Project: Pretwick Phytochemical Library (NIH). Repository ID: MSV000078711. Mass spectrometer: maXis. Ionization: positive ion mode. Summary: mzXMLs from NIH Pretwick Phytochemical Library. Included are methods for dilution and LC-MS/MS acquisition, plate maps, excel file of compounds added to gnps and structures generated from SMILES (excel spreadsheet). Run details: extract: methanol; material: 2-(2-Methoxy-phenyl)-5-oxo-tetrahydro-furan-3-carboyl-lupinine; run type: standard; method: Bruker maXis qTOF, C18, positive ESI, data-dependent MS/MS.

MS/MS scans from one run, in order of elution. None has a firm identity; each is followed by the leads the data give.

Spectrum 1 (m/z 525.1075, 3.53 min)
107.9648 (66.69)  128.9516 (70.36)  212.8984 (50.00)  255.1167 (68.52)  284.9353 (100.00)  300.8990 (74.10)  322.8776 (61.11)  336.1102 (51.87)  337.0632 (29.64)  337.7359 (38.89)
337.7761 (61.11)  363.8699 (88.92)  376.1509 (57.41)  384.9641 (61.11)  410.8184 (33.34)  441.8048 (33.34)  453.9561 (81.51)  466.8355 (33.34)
Reads as inorganic or metal-containing ion. Confidence 0.65.

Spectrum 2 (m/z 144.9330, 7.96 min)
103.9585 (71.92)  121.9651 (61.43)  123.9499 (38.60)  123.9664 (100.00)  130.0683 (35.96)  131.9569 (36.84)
Reads as inorganic or metal-containing ion. Confidence 0.80.

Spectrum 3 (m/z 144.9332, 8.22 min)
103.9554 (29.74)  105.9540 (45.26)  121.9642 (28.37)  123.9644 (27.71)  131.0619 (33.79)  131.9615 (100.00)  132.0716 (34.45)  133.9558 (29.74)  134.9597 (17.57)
Reads as inorganic or metal-containing ion. Confidence 0.80.

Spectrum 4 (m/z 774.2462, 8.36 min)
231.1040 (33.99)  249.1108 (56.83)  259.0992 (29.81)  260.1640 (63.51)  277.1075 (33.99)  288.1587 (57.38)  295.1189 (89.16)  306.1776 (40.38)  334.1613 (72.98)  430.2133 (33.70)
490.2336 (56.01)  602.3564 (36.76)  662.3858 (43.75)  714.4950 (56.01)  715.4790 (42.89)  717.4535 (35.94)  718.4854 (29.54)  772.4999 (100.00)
Tentative composition C33H44NO20+. Confidence 0.57.
Annotated peaks: 334.1613 C25H20N+ | 295.1189 C15H19O6+ | 288.1587 C17H22NO3+ | 277.1075 C15H17O5+ | 260.1640 C16H22NO2+ | 249.1108 C14H17O4+

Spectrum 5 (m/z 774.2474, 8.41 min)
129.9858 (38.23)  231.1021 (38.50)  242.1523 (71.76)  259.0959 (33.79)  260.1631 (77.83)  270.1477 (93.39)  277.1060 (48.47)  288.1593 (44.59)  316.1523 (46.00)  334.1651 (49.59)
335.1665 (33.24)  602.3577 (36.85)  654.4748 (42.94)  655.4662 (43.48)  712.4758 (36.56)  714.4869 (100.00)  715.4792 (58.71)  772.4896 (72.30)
Tentative composition C33H44NO20+. Confidence 0.57.
Annotated peaks: 334.1651 C18H24NO5+ | 316.1523 C18H22NO4+ | 288.1593 C17H22NO3+ | 277.1060 C15H17O5+ | 270.1477 C17H20NO2+ | 260.1631 C16H22NO2+ | 259.0959 C15H15O4+ | 242.1523 C16H20NO+ | 231.1021 C14H15O3+

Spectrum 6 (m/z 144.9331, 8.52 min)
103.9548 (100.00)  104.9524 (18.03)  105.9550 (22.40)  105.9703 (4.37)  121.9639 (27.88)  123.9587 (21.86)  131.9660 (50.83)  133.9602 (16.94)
Reads as inorganic or metal-containing ion. Confidence 0.80.

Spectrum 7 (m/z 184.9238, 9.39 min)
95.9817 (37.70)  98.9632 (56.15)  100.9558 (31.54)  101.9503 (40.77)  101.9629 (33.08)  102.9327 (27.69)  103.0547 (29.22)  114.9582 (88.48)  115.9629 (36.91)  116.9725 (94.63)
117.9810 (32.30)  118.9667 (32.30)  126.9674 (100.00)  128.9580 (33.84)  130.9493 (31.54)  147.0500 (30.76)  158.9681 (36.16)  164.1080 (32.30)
Reads as inorganic or metal-containing ion. Confidence 0.65.

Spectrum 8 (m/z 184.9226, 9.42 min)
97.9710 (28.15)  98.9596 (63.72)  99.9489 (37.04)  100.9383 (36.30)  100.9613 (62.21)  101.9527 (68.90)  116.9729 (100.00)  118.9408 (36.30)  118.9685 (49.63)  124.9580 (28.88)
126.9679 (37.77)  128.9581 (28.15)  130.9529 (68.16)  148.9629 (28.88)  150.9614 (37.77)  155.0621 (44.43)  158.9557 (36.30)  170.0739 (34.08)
Reads as inorganic or metal-containing ion. Confidence 0.65.

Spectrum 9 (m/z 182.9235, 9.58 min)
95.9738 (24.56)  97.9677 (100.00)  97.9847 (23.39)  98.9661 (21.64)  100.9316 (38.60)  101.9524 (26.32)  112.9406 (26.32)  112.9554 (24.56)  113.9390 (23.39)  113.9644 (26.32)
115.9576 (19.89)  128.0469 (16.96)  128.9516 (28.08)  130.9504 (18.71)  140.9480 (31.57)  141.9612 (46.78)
Reads as inorganic or metal-containing ion. Confidence 0.65.

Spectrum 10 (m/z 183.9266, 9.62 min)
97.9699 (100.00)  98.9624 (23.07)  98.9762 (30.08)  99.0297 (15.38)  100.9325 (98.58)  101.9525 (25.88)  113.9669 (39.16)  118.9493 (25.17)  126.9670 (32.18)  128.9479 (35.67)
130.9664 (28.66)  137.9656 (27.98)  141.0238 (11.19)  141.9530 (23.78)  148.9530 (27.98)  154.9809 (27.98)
Reads as inorganic or metal-containing ion. Confidence 0.65.

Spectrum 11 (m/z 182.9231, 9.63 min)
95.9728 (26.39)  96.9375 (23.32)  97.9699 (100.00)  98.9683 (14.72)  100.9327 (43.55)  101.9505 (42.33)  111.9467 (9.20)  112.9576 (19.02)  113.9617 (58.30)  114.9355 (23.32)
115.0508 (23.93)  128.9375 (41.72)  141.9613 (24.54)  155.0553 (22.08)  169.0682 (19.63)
Reads as inorganic or metal-containing ion. Confidence 0.65.

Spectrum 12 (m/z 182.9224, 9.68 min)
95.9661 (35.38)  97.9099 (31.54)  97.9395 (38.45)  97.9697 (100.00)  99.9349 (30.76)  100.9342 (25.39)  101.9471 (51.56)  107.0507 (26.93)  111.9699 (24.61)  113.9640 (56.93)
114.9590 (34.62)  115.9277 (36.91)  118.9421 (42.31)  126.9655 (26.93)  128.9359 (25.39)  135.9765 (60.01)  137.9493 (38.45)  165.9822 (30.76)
Reads as inorganic or metal-containing ion. Confidence 0.65.
